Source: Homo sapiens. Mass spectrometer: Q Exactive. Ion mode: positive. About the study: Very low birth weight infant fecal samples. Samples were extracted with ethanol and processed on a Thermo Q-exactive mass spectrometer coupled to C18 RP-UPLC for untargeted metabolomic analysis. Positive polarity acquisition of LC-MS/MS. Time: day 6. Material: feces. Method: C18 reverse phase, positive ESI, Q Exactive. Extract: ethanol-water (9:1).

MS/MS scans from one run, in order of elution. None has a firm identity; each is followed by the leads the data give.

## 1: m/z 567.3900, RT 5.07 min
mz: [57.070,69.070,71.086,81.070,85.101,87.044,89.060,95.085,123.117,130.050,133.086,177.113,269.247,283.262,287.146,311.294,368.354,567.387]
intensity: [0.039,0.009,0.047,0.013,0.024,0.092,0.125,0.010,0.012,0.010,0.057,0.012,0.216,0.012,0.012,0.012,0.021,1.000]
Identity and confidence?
[M+Na]+ of C30H56O8; a weak lead is CCCCCC=CCC=CCCCCCCCC(=O)OCCOCCOCCOCCOCCOCCO or something close to it. Class: Fatty Acyls. Another ion of the same compound would help confirm this.
Annotated peaks: 567.387: C30H56NaO8+ precursor | 311.294: C20H39O2+ | 287.146: C12H24NaO6+ | 283.262: C18H35O2+ | 269.247: C17H33O2+ | 123.117: C9H15+ | 95.085: C7H11+ | 87.044: C4H7O2+ | 85.101: C6H13+ | 81.070: C6H9+ | 71.086: C5H11+ | 69.070: C5H9+ | 57.070: C4H9+

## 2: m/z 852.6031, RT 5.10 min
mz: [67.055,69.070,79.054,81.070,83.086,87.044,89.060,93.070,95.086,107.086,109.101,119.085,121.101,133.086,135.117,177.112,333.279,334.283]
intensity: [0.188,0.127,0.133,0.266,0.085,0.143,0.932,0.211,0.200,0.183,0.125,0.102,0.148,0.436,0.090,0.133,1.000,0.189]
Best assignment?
Small ions: 135.117 C10H15+, 121.101 C9H13+, 119.085 C9H11+, 109.101 C8H13+, 107.086 C8H11+, 95.086 C7H11+, 93.070 C7H9+, 89.060 C4H9O2+, 87.044 C4H7O2+, 83.086 C6H11+, 81.070 C6H9+, 79.054 C6H7+, 69.070 C5H9+, 67.055 C5H7+. Formula: undetermined. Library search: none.

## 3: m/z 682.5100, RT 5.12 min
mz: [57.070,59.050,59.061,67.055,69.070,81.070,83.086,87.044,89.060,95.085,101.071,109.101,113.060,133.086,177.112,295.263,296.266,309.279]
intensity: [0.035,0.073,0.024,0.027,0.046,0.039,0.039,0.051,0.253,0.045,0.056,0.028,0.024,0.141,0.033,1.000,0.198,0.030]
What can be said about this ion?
Small ions: 101.071 C4H9N2O+, 89.060 C4H9O2+, 87.044 C4H7O2+, 59.050 C3H7O+. Formula: undetermined. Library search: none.

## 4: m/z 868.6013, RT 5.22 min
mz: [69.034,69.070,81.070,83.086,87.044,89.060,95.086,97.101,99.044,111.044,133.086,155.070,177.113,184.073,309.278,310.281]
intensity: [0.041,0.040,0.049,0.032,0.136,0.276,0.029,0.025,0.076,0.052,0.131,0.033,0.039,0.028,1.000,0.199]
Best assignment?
Best ion formula, uncertain: C42H87NNaO15+. Another ion of the same compound would help confirm this.
Annotated peaks: 111.044: C6H7O2+ | 99.044: C5H7O2+ | 89.060: C4H9O2+ | 87.044: C4H7O2+ | 81.070: C6H9+ | 69.034: C4H5O+

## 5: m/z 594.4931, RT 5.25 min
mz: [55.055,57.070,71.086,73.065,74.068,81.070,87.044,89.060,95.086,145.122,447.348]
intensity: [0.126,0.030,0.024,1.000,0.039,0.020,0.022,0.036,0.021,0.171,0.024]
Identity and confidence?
Best ion formula, uncertain: C32H68NO8+.
Annotated peaks: 145.122: C8H17O2+ | 73.065: C4H9O+ | 55.055: C4H7+
Structure candidates for C32H64O8 [M+NH4]+, most likely first: 32% 1,6,11,16,21,26,31,36-octaoxacyclotetracontane, C1CCOCCCCOCCCCOCCCCOCCCCOCCCCOCCCCOCCCCOC1 | 68% other

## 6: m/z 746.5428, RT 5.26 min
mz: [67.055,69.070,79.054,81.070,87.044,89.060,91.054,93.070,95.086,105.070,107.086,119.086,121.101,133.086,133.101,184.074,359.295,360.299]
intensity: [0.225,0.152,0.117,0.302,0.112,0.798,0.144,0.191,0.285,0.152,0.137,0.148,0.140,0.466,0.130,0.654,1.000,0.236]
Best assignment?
Small ions: 121.101 C9H13+, 119.086 C9H11+, 107.086 C8H11+, 105.070 C8H9+, 95.086 C7H11+, 93.070 C7H9+, 91.054 C7H7+, 89.060 C4H9O2+, 87.044 C4H7O2+, 81.070 C6H9+, 79.054 C6H7+, 69.070 C5H9+, 67.055 C5H7+. Formula: undetermined. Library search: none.

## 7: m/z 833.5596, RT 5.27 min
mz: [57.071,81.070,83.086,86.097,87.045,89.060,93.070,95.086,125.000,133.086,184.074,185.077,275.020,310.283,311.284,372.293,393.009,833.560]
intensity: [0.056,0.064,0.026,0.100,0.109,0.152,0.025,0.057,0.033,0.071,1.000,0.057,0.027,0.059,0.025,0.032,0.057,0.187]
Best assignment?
Small ions: 95.086 C7H11+, 89.060 C4H9O2+, 87.045 C4H7O2+, 86.097 C5H12N+, 81.070 C6H9+, 57.071 C4H9+. Formula: undetermined. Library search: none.

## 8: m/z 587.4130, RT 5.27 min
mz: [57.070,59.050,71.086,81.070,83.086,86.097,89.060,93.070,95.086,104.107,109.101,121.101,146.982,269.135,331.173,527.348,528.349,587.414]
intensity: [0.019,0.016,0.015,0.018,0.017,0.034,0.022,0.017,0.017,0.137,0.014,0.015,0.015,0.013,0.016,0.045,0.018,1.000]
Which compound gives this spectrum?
Small ions: 121.101 C9H13+, 109.101 C8H13+, 104.107 C5H14NO+, 95.086 C7H11+, 93.070 C7H9+, 89.060 C4H9O2+, 86.097 C5H12N+, 83.086 C6H11+, 81.070 C6H9+, 71.086 C5H11+, 59.050 C3H7O+, 57.070 C4H9+. Formula: undetermined. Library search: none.

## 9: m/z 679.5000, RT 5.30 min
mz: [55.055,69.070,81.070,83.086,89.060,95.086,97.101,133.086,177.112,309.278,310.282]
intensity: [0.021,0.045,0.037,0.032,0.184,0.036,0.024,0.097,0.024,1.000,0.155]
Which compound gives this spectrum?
[M+H]+ of C36H70O11; a weak lead is CCCCCCCCC=CCCCCCCCC(=O)OCCOCCOCCOCCOCCOCCOCCOCCOCCO or something close to it.
Annotated peaks: 309.278: C20H37O2+ | 89.060: C4H9O2+ | 69.070: C5H9+
Structure candidates for C36H70O11 [M+H]+, most likely first: 64% CCCCCCCCC=CCCCCCCCC(=O)OCCOCCOCCOCCOCCOCCOCCOCCOCCO | 36% other

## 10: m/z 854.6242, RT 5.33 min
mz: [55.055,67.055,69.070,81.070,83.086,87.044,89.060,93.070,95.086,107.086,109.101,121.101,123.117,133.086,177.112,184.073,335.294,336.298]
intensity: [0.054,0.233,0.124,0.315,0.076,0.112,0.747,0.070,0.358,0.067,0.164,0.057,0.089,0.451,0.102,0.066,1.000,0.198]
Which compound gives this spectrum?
Small ions: 123.117 C9H15+, 121.101 C9H13+, 109.101 C8H13+, 107.086 C8H11+, 95.086 C7H11+, 93.070 C7H9+, 89.060 C4H9O2+, 87.044 C4H7O2+, 83.086 C6H11+, 81.070 C6H9+, 69.070 C5H9+, 67.055 C5H7+, 55.055 C4H7+. Formula: undetermined. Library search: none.

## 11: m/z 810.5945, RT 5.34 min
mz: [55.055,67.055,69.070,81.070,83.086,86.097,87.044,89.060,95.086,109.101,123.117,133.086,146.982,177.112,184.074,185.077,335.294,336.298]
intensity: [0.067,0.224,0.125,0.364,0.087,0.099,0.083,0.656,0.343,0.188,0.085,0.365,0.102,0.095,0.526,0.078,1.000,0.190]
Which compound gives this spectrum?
Small ions: 123.117 C9H15+, 109.101 C8H13+, 95.086 C7H11+, 89.060 C4H9O2+, 87.044 C4H7O2+, 86.097 C5H12N+, 83.086 C6H11+, 81.070 C6H9+, 69.070 C5H9+, 67.055 C5H7+, 55.055 C4H7+. Formula: undetermined. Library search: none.

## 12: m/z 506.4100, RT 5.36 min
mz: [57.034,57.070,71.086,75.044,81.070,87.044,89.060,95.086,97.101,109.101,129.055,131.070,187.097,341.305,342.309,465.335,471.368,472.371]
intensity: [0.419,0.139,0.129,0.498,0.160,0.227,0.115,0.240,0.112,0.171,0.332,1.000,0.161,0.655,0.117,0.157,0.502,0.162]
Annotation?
Small ions: 109.101 C8H13+, 97.101 C7H13+, 95.086 C7H11+, 89.060 C4H9O2+, 87.044 C4H7O2+, 81.070 C6H9+, 75.044 C3H7O2+, 71.086 C5H11+, 57.070 C4H9+, 57.034 C3H5O+. Formula: undetermined. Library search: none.

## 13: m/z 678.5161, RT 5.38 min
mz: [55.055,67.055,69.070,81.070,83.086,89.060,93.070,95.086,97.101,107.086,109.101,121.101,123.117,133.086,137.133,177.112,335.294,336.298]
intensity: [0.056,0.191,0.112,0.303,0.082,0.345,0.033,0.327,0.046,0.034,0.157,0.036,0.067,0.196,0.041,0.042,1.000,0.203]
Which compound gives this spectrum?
Small ions: 123.117 C9H15+, 109.101 C8H13+, 95.086 C7H11+, 89.060 C4H9O2+, 83.086 C6H11+, 81.070 C6H9+, 69.070 C5H9+, 67.055 C5H7+, 55.055 C4H7+. Formula candidates: C36H72NO10+ 0.48. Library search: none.

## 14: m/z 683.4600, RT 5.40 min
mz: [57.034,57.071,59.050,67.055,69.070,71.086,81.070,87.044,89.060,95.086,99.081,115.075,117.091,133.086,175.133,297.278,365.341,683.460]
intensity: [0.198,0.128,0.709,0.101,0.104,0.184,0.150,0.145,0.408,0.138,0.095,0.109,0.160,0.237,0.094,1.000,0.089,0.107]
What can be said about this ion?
Small ions: 95.086 C7H11+, 89.060 C4H9O2+, 87.044 C4H7O2+, 81.070 C6H9+, 71.086 C5H11+, 69.070 C5H9+, 67.055 C5H7+, 59.050 C3H7O+, 57.071 C4H9+, 57.034 C3H5O+. Formula: undetermined. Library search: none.

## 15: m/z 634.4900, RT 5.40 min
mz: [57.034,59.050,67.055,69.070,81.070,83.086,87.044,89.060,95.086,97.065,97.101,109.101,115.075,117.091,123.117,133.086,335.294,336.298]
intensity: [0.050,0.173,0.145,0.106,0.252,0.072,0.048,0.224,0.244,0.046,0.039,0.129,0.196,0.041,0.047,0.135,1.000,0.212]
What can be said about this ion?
Best ion formula, uncertain: C32H69NNaO9+. Another ion of the same compound would help confirm this.
Annotated peaks: 123.117: C9H15+ | 117.091: C6H13O2+ | 115.075: C6H11O2+ | 109.101: C8H13+ | 97.065: C6H9O+ | 95.086: C7H11+ | 87.044: C4H7O2+ | 83.086: C6H11+ | 81.070: C6H9+ | 69.070: C5H9+ | 67.055: C5H7+ | 59.050: C3H7O+ | 57.034: C3H5O+

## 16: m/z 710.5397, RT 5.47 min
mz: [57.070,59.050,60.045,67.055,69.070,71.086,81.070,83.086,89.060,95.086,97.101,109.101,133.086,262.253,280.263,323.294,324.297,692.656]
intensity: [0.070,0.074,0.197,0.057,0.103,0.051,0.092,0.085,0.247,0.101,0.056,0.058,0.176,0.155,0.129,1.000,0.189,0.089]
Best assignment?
Small ions: 109.101 C8H13+, 97.101 C7H13+, 95.086 C7H11+, 89.060 C4H9O2+, 83.086 C6H11+, 81.070 C6H9+, 71.086 C5H11+, 69.070 C5H9+, 67.055 C5H7+, 60.045 C2H6NO+, 59.050 C3H7O+, 57.070 C4H9+. Formula: undetermined. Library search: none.

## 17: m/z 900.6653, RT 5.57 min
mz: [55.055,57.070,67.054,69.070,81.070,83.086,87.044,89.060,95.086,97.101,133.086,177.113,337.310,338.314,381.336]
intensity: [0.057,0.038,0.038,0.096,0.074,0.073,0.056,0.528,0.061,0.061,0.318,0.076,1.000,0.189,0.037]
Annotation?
Small ions: 97.101 C7H13+, 95.086 C7H11+, 89.060 C4H9O2+, 87.044 C4H7O2+, 83.086 C6H11+, 81.070 C6H9+, 69.070 C5H9+, 55.055 C4H7+. Formula: undetermined. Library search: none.

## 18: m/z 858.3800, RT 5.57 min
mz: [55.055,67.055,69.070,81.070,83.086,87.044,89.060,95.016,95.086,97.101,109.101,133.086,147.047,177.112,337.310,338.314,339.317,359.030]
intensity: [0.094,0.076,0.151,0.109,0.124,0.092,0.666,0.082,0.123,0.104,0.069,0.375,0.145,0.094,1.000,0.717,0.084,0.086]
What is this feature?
Small ions: 109.101 C8H13+, 97.101 C7H13+, 95.086 C7H11+, 89.060 C4H9O2+, 87.044 C4H7O2+, 83.086 C6H11+, 81.070 C6H9+, 69.070 C5H9+, 67.055 C5H7+, 55.055 C4H7+. Formula: undetermined. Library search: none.

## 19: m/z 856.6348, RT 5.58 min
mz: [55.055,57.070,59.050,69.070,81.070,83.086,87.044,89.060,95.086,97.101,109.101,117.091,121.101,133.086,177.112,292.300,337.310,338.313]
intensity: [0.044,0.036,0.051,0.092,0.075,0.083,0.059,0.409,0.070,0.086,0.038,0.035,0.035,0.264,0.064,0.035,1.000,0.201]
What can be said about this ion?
Small ions: 97.101 C7H13+, 95.086 C7H11+, 89.060 C4H9O2+, 87.044 C4H7O2+, 83.086 C6H11+, 81.070 C6H9+, 69.070 C5H9+, 59.050 C3H7O+. Formula: undetermined. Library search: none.

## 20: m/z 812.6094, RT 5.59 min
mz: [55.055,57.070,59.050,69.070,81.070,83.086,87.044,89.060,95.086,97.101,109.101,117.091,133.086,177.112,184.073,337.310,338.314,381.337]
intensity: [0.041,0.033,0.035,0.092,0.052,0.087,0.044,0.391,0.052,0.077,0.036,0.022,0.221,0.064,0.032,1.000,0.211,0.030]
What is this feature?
Best ion formula, uncertain: C42H86NO13+. Another ion of the same compound would help confirm this.
Annotated peaks: 337.310: C22H41O2+ | 177.112: C8H17O4+ | 97.101: C7H13+ | 95.086: C7H11+ | 89.060: C4H9O2+ | 87.044: C4H7O2+ | 83.086: C6H11+ | 81.070: C6H9+ | 69.070: C5H9+ | 55.055: C4H7+

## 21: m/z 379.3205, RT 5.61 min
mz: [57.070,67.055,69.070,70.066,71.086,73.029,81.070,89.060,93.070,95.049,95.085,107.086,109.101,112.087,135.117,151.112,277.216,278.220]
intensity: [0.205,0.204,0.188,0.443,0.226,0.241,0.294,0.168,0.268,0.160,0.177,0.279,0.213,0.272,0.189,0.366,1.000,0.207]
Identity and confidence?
Small ions: 135.117 C10H15+, 109.101 C8H13+, 107.086 C8H11+, 95.085 C7H11+, 93.070 C7H9+, 89.060 C4H9O2+, 81.070 C6H9+, 73.029 C3H5O2+, 71.086 C5H11+, 70.066 C4H8N+, 69.070 C5H9+, 67.055 C5H7+, 57.070 C4H9+. Formula: undetermined. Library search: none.

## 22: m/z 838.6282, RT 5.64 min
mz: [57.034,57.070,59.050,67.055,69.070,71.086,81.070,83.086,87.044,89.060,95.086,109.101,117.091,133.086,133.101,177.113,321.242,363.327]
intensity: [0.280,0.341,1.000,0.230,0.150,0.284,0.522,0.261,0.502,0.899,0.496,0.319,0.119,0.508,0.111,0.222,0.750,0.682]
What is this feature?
Small ions: 109.101 C8H13+, 95.086 C7H11+, 89.060 C4H9O2+, 87.044 C4H7O2+, 83.086 C6H11+, 81.070 C6H9+, 71.086 C5H11+, 69.070 C5H9+, 67.055 C5H7+, 59.050 C3H7O+, 57.070 C4H9+, 57.034 C3H5O+. Formula: undetermined. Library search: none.

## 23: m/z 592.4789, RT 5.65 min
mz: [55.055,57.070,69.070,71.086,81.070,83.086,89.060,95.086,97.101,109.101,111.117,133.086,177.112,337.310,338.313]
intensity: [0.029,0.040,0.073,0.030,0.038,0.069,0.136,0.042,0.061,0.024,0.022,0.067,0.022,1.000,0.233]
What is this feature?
Small ions: 97.101 C7H13+, 89.060 C4H9O2+, 83.086 C6H11+, 69.070 C5H9+. Formula: undetermined. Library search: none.

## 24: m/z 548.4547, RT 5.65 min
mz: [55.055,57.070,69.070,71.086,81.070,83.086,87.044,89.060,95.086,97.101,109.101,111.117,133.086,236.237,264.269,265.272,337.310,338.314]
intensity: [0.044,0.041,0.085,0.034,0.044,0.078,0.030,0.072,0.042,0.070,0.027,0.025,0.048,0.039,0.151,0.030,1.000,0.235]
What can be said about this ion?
Best ion formula, uncertain: C30H62NO7+. Another ion of the same compound would help confirm this. Much of the strong signal is not assigned to this ion.

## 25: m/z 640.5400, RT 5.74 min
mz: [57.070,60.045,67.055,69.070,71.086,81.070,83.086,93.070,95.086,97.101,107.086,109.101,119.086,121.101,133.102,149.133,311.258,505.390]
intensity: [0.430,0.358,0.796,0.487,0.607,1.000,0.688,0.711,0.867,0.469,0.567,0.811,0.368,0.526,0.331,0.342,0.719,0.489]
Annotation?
Best ion formula, uncertain: C34H74NO9+. This scan alone may not settle the call.
Annotated peaks: 311.258: C19H35O3+ | 149.133: C11H17+ | 121.101: C9H13+ | 119.086: C9H11+ | 109.101: C8H13+ | 107.086: C8H11+ | 97.101: C7H13+ | 95.086: C7H11+ | 93.070: C7H9+ | 83.086: C6H11+ | 81.070: C6H9+ | 71.086: C5H11+ | 69.070: C5H9+ | 67.055: C5H7+ | 57.070: C4H9+
